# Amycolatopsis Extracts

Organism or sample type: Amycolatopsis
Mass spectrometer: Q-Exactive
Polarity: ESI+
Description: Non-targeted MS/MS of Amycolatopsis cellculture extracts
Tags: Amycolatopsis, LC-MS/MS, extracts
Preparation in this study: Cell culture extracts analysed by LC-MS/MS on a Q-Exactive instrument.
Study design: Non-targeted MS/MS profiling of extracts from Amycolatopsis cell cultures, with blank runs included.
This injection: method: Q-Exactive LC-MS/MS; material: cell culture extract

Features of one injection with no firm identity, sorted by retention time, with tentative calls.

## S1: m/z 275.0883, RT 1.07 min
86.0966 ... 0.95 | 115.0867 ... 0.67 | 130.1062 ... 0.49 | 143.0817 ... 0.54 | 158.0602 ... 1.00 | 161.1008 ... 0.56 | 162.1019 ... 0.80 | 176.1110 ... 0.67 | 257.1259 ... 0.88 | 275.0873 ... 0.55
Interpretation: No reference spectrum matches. No formula scored well. Small ions: 162.1019 C9H12N3+, 143.0817 C6H11N2O2+, 115.0867 C5H11N2O+, 86.0966 C5H12N+.

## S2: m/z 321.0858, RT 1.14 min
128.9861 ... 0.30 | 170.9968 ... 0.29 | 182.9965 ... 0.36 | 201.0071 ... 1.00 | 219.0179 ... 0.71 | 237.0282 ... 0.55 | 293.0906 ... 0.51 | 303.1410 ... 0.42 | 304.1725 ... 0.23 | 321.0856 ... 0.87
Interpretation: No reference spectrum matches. Candidate ion formulas, none certain: C10H17N4O6S+ 0.09. Precursor loses CO to 293.0906.

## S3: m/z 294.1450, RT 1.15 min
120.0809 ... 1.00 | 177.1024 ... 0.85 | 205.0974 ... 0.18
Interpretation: Tentatively Gly-Phe-Ala, CC(NC(=O)C(Cc1ccccc1)NC(=O)CN)C(=O)O or a related isomer (C14H19N3O4, [M+H]+). Class: Carboxylic acids and derivatives. Estimated probability 0.51.
Annotated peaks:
  120.0809 C8H10N+
  177.1024 C10H13N2O+
  205.0974 C11H13N2O2+ (C3H7NO2 lost)
Possible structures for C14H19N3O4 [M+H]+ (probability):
  Gly-Phe-Ala, CC(NC(=O)C(Cc1ccccc1)NC(=O)CN)C(=O)O 0.51
  other 0.49

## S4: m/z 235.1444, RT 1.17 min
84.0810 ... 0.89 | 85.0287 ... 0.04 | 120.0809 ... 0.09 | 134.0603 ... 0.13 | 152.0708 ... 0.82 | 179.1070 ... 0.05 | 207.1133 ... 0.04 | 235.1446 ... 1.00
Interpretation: Likely formula C13H18N2O2 ([M+H]+, ion C13H19N2O2+). Estimated probability 0.78.
Annotated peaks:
  84.0810 C5H10N+
  85.0287 C4H5O2+
  120.0809 C8H10N+
  134.0603 C8H8NO+
  152.0708 C8H10NO2+ (C5H9N lost)
  179.1070 C11H15O2+ (C2H4N2 lost)
  207.1133 C11H15N2O2+ (C2H4 lost)
  235.1446 precursor

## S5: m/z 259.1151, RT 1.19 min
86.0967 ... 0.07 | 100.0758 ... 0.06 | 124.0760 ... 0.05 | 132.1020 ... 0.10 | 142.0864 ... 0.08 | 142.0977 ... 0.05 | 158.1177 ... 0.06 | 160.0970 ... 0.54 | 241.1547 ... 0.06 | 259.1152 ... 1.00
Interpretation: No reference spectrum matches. No formula scored well. Small ions: 124.0760 C7H10NO+, 86.0967 C5H12N+.

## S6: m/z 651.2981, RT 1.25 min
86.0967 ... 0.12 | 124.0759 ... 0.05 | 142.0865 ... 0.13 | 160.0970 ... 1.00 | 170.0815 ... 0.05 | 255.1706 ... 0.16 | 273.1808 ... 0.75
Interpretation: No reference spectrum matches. Candidate ion formulas, none certain: C28H47N2O15+ 0.21. Small ions: 86.0967 C5H12N+.

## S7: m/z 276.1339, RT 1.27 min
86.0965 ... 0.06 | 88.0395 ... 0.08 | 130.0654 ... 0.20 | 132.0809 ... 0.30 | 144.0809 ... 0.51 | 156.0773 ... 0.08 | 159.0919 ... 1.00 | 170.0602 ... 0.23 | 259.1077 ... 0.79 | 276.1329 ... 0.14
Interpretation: Likely tryptophylalanine, CC(NC(=O)C(N)Cc1c[nH]c2ccccc12)C(=O)O or a close isomer (C14H17N3O3, [M+H]+). Class: Carboxylic acids and derivatives. Estimated probability 0.74.
Annotated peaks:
  86.0965 C5H12N+
  88.0395 C3H6NO2+
  130.0654 C9H8N+
  132.0809 C9H10N+
  144.0809 C10H10N+
  156.0773 C6H10N3O2+
  159.0919 C10H11N2+
  170.0602 C11H8NO+
  259.1077 C14H15N2O3+ (NH3 lost)
  276.1329 precursor
Possible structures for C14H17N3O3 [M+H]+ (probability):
  tryptophylalanine, CC(NC(=O)C(N)Cc1c[nH]c2ccccc12)C(=O)O 0.74
  other 0.26

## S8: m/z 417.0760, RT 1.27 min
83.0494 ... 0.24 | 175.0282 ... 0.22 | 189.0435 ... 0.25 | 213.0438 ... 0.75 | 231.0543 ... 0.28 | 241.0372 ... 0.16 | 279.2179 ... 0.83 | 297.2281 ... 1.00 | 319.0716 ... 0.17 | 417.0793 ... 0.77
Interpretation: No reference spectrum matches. No formula scored well. Small ions: 83.0494 C5H7O+.

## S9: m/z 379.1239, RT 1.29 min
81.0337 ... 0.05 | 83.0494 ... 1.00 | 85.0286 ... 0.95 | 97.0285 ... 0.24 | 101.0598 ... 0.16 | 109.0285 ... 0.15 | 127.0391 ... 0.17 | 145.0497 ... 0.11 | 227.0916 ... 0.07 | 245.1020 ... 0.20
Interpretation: Likely formula C15H22O11 ([M+H]+, ion C15H23O11+). Class: Saccharolipids. Estimated probability 0.73.
Annotated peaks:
  81.0337 C5H5O+
  83.0494 C5H7O+
  85.0286 C4H5O2+
  97.0285 C5H5O2+
  101.0598 C5H9O2+
  109.0285 C6H5O2+
  127.0391 C6H7O3+
  145.0497 C6H9O4+
  227.0916 C11H15O5+
  245.1020 C11H17O6+

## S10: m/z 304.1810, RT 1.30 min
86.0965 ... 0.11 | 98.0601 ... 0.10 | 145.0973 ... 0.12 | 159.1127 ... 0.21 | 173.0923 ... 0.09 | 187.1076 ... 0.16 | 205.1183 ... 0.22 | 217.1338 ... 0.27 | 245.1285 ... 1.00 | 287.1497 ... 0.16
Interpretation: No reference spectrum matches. No formula scored well. Small ions: 145.0973 C6H13N2O2+, 86.0965 C5H12N+.

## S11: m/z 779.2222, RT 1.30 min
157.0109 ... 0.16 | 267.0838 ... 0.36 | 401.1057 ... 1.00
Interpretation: Likely formula C15H22O11 ([2M+Na]+, ion C30H44NaO22+). This ion alone may not settle the call. Estimated probability 0.80.
Annotated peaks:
  157.0109 C4H6NaO5+
  267.0838 C11H16NaO6+
  401.1057 C15H22NaO11+

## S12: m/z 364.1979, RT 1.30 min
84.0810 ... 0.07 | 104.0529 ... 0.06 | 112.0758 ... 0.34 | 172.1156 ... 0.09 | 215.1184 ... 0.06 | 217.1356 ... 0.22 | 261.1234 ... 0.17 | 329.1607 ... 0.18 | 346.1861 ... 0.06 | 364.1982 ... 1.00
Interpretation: Likely formula C17H25N5O4 ([M+H]+, ion C17H26N5O4+). Estimated probability 0.90.
Annotated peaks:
  84.0810 C5H10N+
  112.0758 C6H10NO+
  215.1184 C13H15N2O+
  261.1234 C14H17N2O3+
  329.1607 C17H21N4O3+ (H2O + NH3 lost)
  346.1861 C17H24N5O3+ (H2O lost)
  364.1982 precursor
Possible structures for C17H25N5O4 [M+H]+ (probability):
  CC(=O)NC(CCCN=C(N)N)C(=O)NC(Cc1ccccc1)C(=O)O 0.16
  other 0.84

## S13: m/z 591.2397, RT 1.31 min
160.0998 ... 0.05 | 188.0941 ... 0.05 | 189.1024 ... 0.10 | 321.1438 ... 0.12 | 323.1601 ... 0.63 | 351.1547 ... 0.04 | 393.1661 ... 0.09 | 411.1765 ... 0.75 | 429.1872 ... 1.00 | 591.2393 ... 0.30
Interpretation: Best ion formula, uncertain: C28H40NaO12+. Estimated probability 0.51.
Annotated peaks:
  323.1601 C19H24NaO3+
  393.1661 C22H26NaO5+
  411.1765 C22H28NaO6+
  429.1872 C22H30NaO7+
  591.2393 precursor

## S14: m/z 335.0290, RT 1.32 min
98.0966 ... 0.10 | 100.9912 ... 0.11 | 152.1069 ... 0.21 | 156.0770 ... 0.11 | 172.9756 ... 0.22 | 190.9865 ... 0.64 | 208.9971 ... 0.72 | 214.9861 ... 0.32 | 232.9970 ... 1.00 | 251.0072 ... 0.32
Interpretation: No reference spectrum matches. Candidate ion formulas, none certain: C9H11N4O8S+ 0.42. Precursor loses C6H10O5 to 172.9756. Small ions: 98.0966 C6H12N+.

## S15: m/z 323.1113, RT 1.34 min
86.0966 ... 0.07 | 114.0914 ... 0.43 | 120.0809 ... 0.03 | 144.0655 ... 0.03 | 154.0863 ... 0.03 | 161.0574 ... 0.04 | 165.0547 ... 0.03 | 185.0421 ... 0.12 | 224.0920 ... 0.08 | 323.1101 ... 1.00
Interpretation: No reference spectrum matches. No formula scored well. Precursor loses C6H10O5 to 161.0574. Small ions: 144.0655 C6H10NO3+, 120.0809 C8H10N+, 86.0966 C5H12N+.
